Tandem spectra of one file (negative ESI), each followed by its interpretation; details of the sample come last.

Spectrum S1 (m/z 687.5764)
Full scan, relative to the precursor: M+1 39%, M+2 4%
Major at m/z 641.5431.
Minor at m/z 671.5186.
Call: Likely inorganic or metal-containing ion. This scan alone may not settle the call. Estimated probability 0.78. Observed at 53.1 min. Energy setting: 35.

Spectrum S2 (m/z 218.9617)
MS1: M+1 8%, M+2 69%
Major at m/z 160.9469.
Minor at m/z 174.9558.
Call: Best ion formula, uncertain: C8H5Cl2O3-. Much of the strong signal is not assigned to this ion. Observed at 53.1 min. Energy setting: 35.

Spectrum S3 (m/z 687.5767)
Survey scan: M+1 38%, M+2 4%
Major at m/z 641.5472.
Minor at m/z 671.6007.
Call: Likely inorganic or metal-containing ion. This scan alone may not settle the call. Estimated probability 0.78. Observed at 53.1 min. Energy setting: 35.

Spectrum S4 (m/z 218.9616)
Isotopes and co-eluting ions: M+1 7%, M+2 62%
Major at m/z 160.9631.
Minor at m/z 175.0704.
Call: Composition C8H5Cl2O3-; not identified further. This scan alone may not settle the call. Much of the strong signal is not assigned to this ion. Observed at 53.1 min. Energy setting: 35.

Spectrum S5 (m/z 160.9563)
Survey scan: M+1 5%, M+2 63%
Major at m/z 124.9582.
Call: Best ion formula, uncertain: C6H3Cl2O-. May be an in-source fragment. Much of the strong signal is not assigned to this ion. Observed at 53.1 min. Energy setting: 35.

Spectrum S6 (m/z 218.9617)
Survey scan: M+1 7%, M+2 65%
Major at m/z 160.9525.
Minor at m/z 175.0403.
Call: Best ion formula, uncertain: C8H5Cl2O3-. Much of the strong signal is not assigned to this ion. Observed at 53.1 min. Energy setting: 35.

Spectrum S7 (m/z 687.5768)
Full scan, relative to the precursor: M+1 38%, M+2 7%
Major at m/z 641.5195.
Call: Likely inorganic or metal-containing ion. This scan alone may not settle the call. Estimated probability 0.78. Observed at 53.2 min. Energy setting: 35.

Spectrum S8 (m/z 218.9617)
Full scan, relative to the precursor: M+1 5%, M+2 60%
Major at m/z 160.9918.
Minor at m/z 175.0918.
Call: Best ion formula, uncertain: C8H5Cl2O3-. Much of the strong signal is not assigned to this ion. Observed at 53.2 min. Energy setting: 35.

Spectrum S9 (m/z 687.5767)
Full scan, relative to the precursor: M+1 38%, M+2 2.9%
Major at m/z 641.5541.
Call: Likely inorganic or metal-containing ion. This scan alone may not settle the call. Estimated probability 0.78. Observed at 53.2 min. Energy setting: 35.

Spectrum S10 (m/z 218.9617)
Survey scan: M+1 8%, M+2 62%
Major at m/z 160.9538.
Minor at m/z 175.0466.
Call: Best ion formula, uncertain: C8H5Cl2O3-. Much of the strong signal is not assigned to this ion. Observed at 53.2 min. Energy setting: 35.

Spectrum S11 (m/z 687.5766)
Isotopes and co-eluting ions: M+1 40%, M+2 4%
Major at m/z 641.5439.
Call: Likely inorganic or metal-containing ion. This scan alone may not settle the call. Estimated probability 0.78. Observed at 53.2 min. Energy setting: 35.

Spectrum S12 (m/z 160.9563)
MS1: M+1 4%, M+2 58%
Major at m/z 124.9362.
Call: Best ion formula, uncertain: C6H3Cl2O-. May be an in-source fragment. Observed at 53.2 min. Energy setting: 35.

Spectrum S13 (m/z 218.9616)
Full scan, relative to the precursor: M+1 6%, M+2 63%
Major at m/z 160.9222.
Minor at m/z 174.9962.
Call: Composition C8H5Cl2O3-; not identified further. This scan alone may not settle the call. Much of the strong signal is not assigned to this ion. Observed at 53.2 min. Energy setting: 35.

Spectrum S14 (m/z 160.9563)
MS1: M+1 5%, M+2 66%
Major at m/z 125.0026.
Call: Best ion formula, uncertain: C6H3Cl2O-. May be an in-source fragment. Much of the strong signal is not assigned to this ion. Observed at 53.2 min. Energy setting: 35.

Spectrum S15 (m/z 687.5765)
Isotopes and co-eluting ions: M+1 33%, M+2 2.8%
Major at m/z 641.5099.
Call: Likely inorganic or metal-containing ion. This scan alone may not settle the call. Estimated probability 0.78. Observed at 53.2 min. Energy setting: 35.

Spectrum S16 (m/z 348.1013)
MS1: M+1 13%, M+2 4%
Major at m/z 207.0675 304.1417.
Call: [M-H]- of C16H19N3O4S; a weak lead is Ampicillin, CC1(C)SC2C(NC(=O)C(N)c3ccccc3)C(=O)N2C1C(=O)O or something close to it. This scan alone may not settle the call. Estimated probability 0.68. Observed at 53.3 min. Energy setting: 35.
Candidates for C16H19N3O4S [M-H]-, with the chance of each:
0.68 Ampicillin, CC1(C)SC2C(NC(=O)C(N)c3ccccc3)C(=O)N2C1C(=O)O
0.03 Penicillin T, CC1(C)SC2C(NC(=O)Cc3ccc(N)cc3)C(=O)N2C1C(=O)O
0.29 not listed
Peak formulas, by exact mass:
207.0675 C11H11O4-

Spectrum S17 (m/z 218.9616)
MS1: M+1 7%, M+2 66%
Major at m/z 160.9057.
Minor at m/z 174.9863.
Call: Best ion formula, uncertain: C8H5Cl2O3-. This scan alone may not settle the call. Much of the strong signal is not assigned to this ion. Observed at 53.3 min. Energy setting: 35.

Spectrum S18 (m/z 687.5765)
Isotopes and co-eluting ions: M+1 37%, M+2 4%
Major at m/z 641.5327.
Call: Likely inorganic or metal-containing ion. This scan alone may not settle the call. Estimated probability 0.78. Observed at 53.3 min. Energy setting: 35.

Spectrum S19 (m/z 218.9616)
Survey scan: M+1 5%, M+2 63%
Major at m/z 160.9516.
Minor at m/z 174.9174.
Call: Composition C8H5Cl2O3-; not identified further. This scan alone may not settle the call. Much of the strong signal is not assigned to this ion. Observed at 53.3 min. Energy setting: 35.

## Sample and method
Listed for the study as a whole: Jatropha curcas, blank sample
Mass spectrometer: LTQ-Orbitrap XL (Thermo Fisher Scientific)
This injection: tissue: fruit; dev stage: stage 2; isolate: KDRI2022_SE15_JC0002; organism: Jatropha curcas
Title: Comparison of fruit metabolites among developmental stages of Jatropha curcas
